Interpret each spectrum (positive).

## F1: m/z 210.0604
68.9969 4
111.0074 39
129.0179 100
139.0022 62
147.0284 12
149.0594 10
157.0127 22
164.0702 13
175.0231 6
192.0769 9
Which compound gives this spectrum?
Likely Citric acid, O=C(O)CC(O)(CC(=O)O)C(=O)O (C6H8O7, [M+NH4]+). Likely class: Carboxylic acids and derivatives. Confidence 0.81. Elutes at 1.6 min.
Peak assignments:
  175.0231: C6H7O6+ loss of H2O + NH3
  157.0127: C6H5O5+ loss of 2 H2O + NH3
  147.0284: C5H7O5+ loss of CH5NO2
  129.0179: C5H5O4+ loss of CH7NO3
  111.0074: C5H3O3+ loss of CH9NO4
  68.9969: C3HO2+
Structure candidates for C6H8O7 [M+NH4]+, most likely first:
  Citric acid, O=C(O)CC(O)(CC(=O)O)C(=O)O 0.81
  something else 0.19

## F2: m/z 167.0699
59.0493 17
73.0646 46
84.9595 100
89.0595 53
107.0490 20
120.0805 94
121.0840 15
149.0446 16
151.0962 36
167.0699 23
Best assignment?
Neutral losses: C2H4O2 to 107.0490. By mass alone: 107.0490 C7H7O+, 89.0595 C4H9O2+, 73.0646 C4H9O+, 59.0493 C3H7O+. Commonly read as 89.0595 (polyethylene glycol unit), though other structures fit. Elutes at 1.6 min.

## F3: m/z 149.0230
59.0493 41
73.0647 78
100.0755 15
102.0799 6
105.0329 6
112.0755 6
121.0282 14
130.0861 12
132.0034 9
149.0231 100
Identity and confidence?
Ion formula C8H5O3+; adduct and structure open. A better scan would help confirm this. Elutes at 1.6 min.

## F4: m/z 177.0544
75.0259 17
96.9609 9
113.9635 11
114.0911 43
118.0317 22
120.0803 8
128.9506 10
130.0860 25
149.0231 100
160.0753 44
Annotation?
Likely Monoethyl phthalate, CCOC(=O)c1ccccc1C(=O)O or a close isomer (C10H10O4, [M+H-H2O]+). Elutes at 1.7 min.

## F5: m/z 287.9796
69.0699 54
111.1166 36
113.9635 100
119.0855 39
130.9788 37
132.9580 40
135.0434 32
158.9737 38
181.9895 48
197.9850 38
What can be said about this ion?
Reads as inorganic or metal-containing ion. Confidence 0.80. Elutes at 1.7 min.

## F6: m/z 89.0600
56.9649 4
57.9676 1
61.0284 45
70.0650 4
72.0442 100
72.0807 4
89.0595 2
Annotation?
Ion formula C4H9O2+; adduct and structure open. A better scan would help confirm this. Some main peaks are unassigned, so the spectrum may be mixed. Elutes at 1.7 min.

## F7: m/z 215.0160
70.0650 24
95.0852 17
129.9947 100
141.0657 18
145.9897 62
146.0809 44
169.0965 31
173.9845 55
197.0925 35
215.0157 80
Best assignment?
Unknown. Elutes at 1.7 min.

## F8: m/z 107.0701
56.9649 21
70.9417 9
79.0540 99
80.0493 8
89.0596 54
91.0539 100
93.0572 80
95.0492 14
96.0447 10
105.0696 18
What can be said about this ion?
Ion formula C4H11O3+; adduct and structure open. Some main peaks are unassigned, so the spectrum may be mixed. Elutes at 1.7 min.

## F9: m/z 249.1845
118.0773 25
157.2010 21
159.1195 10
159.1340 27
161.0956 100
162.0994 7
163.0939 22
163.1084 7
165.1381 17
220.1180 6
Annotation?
Likely formula C16H24O2 ([M+H]+, ion C16H25O2+). Confidence 0.79. Elutes at 1.7 min.
Peak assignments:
  161.0956: C11H13O+ loss of C5H12O
  118.0773: C9H10+•

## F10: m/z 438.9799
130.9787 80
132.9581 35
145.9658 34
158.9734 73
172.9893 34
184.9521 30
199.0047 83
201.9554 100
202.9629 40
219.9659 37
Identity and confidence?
Reads as inorganic or metal-containing ion. Confidence 0.80. Elutes at 1.7 min.

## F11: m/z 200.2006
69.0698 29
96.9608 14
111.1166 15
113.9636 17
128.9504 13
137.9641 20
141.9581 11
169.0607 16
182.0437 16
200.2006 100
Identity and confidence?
Best ion formula, uncertain: C12H26NO+. A better scan would help confirm this. Elutes at 1.7 min.

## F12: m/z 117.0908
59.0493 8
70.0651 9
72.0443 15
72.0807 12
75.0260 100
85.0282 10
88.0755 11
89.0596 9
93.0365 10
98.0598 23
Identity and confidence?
Best ion formula, uncertain: C6H13O2+. Possibly formed in the source. Some main peaks are unassigned, so the spectrum may be mixed. Elutes at 1.7 min.

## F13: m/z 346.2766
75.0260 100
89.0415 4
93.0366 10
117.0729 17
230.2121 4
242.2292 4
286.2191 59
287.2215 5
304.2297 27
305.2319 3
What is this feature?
Neutral losses: C3H6 to 304.2297. Ranked ion formulas (unconfirmed): C19H40NO2S+, score 0.78. Top candidate: [M+H]+ of C19H39NO2S. Assuming C19H40NO2S+: fragments: 304.2297 C16H34NO2S+, 286.2191 C16H32NOS+, 117.0729 C6H13S+, 93.0366 C3H9OS+, 89.0415 C4H9S+, 75.0260 C3H7S+. Elutes at 1.7 min.

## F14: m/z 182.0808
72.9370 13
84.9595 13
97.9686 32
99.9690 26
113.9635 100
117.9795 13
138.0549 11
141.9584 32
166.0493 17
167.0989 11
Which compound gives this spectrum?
Best ion formula, uncertain: C9H12NO3+. Some main peaks are unassigned, so the spectrum may be mixed. Elutes at 1.7 min.

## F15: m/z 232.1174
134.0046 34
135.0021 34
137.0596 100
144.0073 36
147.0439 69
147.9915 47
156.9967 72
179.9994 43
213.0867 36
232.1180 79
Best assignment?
Best ion formula, uncertain: C10H18NO5+. Some main peaks are unassigned, so the spectrum may be mixed. Elutes at 1.7 min.

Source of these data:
Listed for the study as a whole: Bacteria, Fungi
Instrument: Q Exactive Plus
Sample: extract: 50% methanol soak; material: wood shavings extract; method: reverse phase LC-MS/MS, Q Exactive Plus
Dataset: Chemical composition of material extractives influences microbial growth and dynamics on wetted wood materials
